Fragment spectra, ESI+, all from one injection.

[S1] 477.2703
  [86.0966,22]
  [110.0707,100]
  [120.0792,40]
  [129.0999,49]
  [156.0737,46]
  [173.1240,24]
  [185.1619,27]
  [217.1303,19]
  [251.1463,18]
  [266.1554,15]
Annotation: Ion formula probably C24H37N4O6+. This spectrum alone may not be enough to confirm it. Retention time: 5.5 min.

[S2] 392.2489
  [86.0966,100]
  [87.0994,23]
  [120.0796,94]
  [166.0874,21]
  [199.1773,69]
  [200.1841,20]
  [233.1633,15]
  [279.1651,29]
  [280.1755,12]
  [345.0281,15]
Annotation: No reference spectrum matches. No confident formula. Fragments with one fitting formula: 86.0966 C5H12N+. Commonly read as 86.0966 (leucine or isoleucine immonium), though other structures fit. Retention time: 5.5 min.

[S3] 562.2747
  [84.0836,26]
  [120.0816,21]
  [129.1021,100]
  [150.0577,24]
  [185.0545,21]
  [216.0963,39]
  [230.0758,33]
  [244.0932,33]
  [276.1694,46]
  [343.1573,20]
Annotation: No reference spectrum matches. No confident formula. Retention time: 5.5 min.

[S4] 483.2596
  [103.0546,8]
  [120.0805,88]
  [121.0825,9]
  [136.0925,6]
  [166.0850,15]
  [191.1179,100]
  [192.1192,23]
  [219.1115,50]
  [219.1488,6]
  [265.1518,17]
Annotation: Likely formula C26H34N4O5 ([M+H]+, ion C26H35N4O5+). This scan alone may not settle the call. (p = 0.86). Retention time: 5.6 min.
Ranked candidates for C26H34N4O5 [M+H]+: CC(N)C(=O)NC(Cc1ccccc1)C(=O)NC(C(=O)NC(Cc1ccccc1)C(=O)O)C(C)C (in silico) 10%; CC(NC(=O)C(N)Cc1ccccc1)C(=O)NC(C(=O)NC(Cc1ccccc1)C(=O)O)C(C)C (in silico) 5%; not listed 85%

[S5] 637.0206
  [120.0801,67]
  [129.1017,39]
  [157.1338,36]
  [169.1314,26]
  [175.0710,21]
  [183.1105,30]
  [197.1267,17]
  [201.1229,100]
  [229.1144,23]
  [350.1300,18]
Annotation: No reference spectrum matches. No confident formula. Fragments with one fitting formula: 157.1338 C8H17N2O+. Retention time: 5.6 min.

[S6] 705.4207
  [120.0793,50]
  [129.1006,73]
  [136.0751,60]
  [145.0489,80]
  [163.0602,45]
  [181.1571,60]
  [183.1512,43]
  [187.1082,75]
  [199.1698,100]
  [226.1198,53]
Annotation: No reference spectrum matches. No confident formula. Retention time: 5.6 min.

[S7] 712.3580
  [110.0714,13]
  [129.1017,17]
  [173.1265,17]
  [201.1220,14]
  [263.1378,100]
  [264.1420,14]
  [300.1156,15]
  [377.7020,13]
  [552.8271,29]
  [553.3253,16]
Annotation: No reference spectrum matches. No confident formula. Retention time: 5.6 min.

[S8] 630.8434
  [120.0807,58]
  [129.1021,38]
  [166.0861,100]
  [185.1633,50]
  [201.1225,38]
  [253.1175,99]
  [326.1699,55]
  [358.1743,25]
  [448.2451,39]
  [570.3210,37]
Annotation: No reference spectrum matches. No confident formula. Retention time: 5.6 min.

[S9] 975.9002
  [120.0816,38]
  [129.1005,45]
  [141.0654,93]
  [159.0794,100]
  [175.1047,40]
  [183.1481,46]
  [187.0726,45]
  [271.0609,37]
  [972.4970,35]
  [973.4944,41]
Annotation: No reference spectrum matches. No confident formula. Retention time: 5.6 min.

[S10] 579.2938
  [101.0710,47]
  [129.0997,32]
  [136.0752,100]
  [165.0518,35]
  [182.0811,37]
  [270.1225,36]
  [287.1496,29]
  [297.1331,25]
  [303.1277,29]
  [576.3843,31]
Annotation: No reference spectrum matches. No confident formula. Fragments with one fitting formula: 101.0710 C4H9N2O+. Retention time: 5.6 min.

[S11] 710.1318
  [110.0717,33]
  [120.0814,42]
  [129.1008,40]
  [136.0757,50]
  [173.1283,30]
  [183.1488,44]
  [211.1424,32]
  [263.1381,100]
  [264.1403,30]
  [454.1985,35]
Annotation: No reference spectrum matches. No confident formula. Retention time: 5.6 min.

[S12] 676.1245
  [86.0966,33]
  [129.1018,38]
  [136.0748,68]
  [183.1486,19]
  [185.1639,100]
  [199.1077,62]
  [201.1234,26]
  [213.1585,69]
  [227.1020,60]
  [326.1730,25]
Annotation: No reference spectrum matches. No confident formula. Fragments with one fitting formula: 86.0966 C5H12N+. Commonly read as 86.0966 (leucine or isoleucine immonium), though other structures fit. Retention time: 5.7 min.

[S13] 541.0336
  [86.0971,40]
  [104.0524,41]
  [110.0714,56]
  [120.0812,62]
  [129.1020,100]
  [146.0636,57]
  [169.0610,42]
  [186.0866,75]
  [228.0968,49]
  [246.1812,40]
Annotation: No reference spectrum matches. No confident formula. Fragments with one fitting formula: 86.0971 C5H12N+. Commonly read as 86.0971 (leucine or isoleucine immonium), though other structures fit. Retention time: 5.7 min.

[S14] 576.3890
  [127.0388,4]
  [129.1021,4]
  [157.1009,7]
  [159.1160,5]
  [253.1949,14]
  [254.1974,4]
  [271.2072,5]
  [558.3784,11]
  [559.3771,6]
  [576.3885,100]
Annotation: Ion formula probably C33H54NO7+. (p = 0.69). Retention time: 5.7 min.
Ranked candidates for C33H53NO7 [M+H]+: 3beta-{O-glucopyranosyloxy}-22alphaN-spirosol-5-ene, CC1CCC2(NC1)OC1CC3C4CC=C5CC(OC6OC(CO)C(O)C(O)C6O)CCC5(C)C4CCC3(C)C1C2C 50%; not listed 50%

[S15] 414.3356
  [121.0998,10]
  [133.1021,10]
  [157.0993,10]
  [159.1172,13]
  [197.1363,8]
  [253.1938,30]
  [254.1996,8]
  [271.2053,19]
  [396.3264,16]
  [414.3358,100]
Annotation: Tentatively Solasodine, CC1CCC2(NC1)OC1CC3C4CC=C5CC(O)CCC5(C)C4CCC3(C)C1C2C (C27H43NO2, [M+H]+). Retention time: 5.7 min.

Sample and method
Source: Solanum tuberosum
Acquired on: maXis Impact
Preparation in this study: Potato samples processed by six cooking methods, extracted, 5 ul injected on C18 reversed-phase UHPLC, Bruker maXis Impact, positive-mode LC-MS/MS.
This injection: strain: All Red; flesh color: Red; method: C18 reversed-phase, positive polarity, maXis Impact; material: potato tuber; treatment: Baked
Data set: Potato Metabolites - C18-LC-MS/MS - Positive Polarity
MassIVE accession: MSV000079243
